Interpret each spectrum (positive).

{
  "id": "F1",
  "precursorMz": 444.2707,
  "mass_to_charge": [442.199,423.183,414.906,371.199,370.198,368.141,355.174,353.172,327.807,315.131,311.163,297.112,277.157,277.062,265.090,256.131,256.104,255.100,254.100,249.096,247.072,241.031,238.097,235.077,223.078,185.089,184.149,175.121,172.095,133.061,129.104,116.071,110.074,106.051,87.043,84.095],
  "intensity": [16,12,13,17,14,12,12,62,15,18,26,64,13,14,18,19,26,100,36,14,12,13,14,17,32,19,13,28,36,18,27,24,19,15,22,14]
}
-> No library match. Formula: undetermined. Low-mass fragments fit 116.071 C5H10NO2+, 87.043 C4H7O2+. Elutes at 4.9 min.

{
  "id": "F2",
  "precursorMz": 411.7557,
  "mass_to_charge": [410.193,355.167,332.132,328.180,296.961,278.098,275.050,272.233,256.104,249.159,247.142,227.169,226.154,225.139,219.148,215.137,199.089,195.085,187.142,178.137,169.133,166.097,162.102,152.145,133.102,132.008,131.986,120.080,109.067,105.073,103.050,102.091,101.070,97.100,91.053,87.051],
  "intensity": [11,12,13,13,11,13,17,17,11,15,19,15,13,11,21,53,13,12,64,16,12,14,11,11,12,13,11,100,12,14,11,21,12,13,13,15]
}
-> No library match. Formula: undetermined. Low-mass fragments fit 152.145 C10H18N+, 101.070 C4H9N2O+, 97.100 C7H13+. Elutes at 5.6 min.

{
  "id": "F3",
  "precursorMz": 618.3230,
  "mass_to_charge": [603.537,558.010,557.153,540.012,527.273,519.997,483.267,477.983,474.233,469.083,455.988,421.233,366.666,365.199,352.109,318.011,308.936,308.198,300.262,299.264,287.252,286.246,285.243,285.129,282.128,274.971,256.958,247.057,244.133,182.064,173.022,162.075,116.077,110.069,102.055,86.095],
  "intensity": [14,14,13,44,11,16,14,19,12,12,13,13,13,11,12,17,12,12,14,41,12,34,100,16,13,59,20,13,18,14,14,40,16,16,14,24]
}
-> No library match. Formula: undetermined. Low-mass fragments fit 102.055 C4H8NO2+, 86.095 C5H12N+. Possible markers: 86.095 (leucine or isoleucine immonium). Elutes at 5.8 min.

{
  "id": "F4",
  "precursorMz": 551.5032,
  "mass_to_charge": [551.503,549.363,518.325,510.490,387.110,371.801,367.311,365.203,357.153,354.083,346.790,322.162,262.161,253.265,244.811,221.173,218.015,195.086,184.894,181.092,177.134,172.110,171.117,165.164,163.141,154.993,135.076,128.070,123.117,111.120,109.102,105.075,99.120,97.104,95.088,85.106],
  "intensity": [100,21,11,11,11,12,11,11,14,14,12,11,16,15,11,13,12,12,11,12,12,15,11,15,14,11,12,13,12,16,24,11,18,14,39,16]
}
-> Tentative composition C35H67O4+. Some main peaks are unassigned, so the spectrum may be mixed. Elutes at 9.0 min.

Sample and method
Source given for the study: environmental samples
Instrument: maXis
Preparation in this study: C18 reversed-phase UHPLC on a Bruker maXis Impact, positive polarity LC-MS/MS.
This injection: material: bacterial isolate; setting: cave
Title: Cave Bacteria Metabolic Profiling
